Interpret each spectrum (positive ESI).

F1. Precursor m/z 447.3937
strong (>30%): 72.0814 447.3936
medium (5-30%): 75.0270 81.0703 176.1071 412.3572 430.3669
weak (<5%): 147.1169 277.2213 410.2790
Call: C28H51N2O2+; most likely C28H50N2O2 as [M+H]+. No structure assigned. It comes off at 5.1 min.
Annotated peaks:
- m/z 72.0814 C4H10N+
- m/z 81.0703 C6H9+
- m/z 147.1169 C11H15+
- m/z 176.1071 C11H14NO+
- m/z 412.3572 C28H46NO+ (H2O + NH3 lost)
- m/z 447.3936 C28H51N2O2+ precursor

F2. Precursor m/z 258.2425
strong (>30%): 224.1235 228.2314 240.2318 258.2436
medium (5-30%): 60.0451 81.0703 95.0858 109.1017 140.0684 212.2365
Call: C15H32NO2+; most likely C15H31NO2 as [M+H]+. No structure assigned. It comes off at 5.2 min.

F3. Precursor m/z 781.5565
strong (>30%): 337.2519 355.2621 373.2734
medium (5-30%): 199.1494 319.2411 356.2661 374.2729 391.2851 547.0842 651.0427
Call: Composition C48H77O8+; not identified further. It comes off at 5.4 min.

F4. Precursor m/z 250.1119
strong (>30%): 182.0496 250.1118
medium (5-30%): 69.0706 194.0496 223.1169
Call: Tentatively N-(3-methylbut-2-enyl)-2-methylsulfanyl-7H-purin-6-amine, CSc1nc(NCC=C(C)C)c2[nH]cnc2n1 (C11H15N5S, [M+H]+). It comes off at 4.2 min.
Structure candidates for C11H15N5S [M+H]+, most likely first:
- N-(3-methylbut-2-enyl)-2-methylsulfanyl-7H-purin-6-amine, CSc1nc(NCC=C(C)C)c2[nH]cnc2n1 (0.62)
- none of these (0.38)
Annotated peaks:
- m/z 69.0706 C5H9+ (C6H7N5S lost)
- m/z 182.0496 C6H8N5S+ (C5H8 lost)
- m/z 194.0496 C7H8N5S+ (C4H8 lost)
- m/z 250.1118 C11H16N5S+ precursor

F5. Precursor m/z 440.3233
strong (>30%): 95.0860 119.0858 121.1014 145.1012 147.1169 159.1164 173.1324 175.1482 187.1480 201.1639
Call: Composition C29H43O3+; not identified further. What was isolated is the M+1 isotope of that ion. It comes off at 5.0 min.

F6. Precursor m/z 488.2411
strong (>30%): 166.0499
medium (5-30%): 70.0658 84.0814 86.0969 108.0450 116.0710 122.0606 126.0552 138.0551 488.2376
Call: Fragments with one fitting formula: 138.0551 C7H8NO2+, 126.0552 C6H8NO2+, 122.0606 C7H8NO+, 116.0710 C5H10NO2+, 108.0450 C6H6NO+, 86.0969 C5H12N+, 84.0814 C5H10N+, 70.0658 C4H8N+. Formula candidates: C23H39NO8P+ (84% of fragment height). It comes off at 3.2 min.

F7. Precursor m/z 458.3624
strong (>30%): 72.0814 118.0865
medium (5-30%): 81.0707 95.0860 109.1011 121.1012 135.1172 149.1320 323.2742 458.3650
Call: Likely valinolithocholic acid, CC(C)C(NC(=O)CCC(C)C1CCC2C3CCC4CC(O)CCC4(C)C3CCC12C)C(=O)O or a close isomer (C29H49NO4, [M+H-H2O]+). It comes off at 6.6 min.
Structure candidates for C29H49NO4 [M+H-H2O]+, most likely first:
- valinolithocholic acid, CC(C)C(NC(=O)CCC(C)C1CCC2C3CCC4CC(O)CCC4(C)C3CCC12C)C(=O)O (0.29)
- none of these (0.71)
Annotated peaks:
- m/z 72.0814 C4H10N+
- m/z 81.0707 C6H9+
- m/z 95.0860 C7H11+
- m/z 109.1011 C8H13+
- m/z 118.0865 C5H12NO2+
- m/z 121.1012 C9H13+
- m/z 135.1172 C10H15+
- m/z 149.1320 C11H17+
- m/z 323.2742 C24H35+ (C5H13NO3 lost)
- m/z 458.3650 C29H48NO3+ precursor

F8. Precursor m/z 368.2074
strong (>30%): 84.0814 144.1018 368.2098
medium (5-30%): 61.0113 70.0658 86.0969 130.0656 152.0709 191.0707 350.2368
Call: Fragments with one fitting formula: 152.0709 C8H10NO2+, 144.1018 C7H14NO2+, 130.0656 C9H8N+, 86.0969 C5H12N+, 84.0814 C5H10N+, 70.0658 C4H8N+. Formula candidates: C19H30NO6+ (67% of fragment height). It comes off at 3.3 min.

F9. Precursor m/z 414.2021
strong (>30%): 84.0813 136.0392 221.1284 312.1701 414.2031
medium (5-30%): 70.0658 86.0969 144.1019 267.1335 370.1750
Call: [M+H]+ of C22H27N3O5; a weak lead is Phe-Thr-Phe, CC(O)C(NC(=O)C(N)Cc1ccccc1)C(=O)NC(Cc1ccccc1)C(=O)O or something close to it. A better scan would help confirm this. It comes off at 3.1 min.
Structure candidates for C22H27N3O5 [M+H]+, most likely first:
- Phe-Thr-Phe, CC(O)C(NC(=O)C(N)Cc1ccccc1)C(=O)NC(Cc1ccccc1)C(=O)O (0.10)
- Thr-Phe-Phe, CC(O)C(N)C(=O)NC(Cc1ccccc1)C(=O)NC(Cc1ccccc1)C(=O)O (0.03)
- none of these (0.87)
Annotated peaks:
- m/z 70.0658 C4H8N+
- m/z 84.0813 C5H10N+
- m/z 86.0969 C5H12N+
- m/z 136.0392 C7H6NO2+
- m/z 144.1019 C7H14NO2+
- m/z 221.1284 C12H17N2O2+ (C10H11NO3 lost)
- m/z 267.1335 C13H19N2O4+ (C9H9NO lost)
- m/z 312.1701 C18H22N3O2+ (C4H6O3 lost)
- m/z 414.2031 C22H28N3O5+ precursor

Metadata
Species: Rattus norvegicus
Acquired on: Q Exactive
Material: feces
Time: time point 1
Method: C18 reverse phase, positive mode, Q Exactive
Latitude and longitude as deposited: 42.06 N, 87.67 W
Extract: methanol-water methanol-water (1:1)
Treatment: control diet
Strain: Sprague Dawley
Dataset: ONR Primary - Stool and Plasma
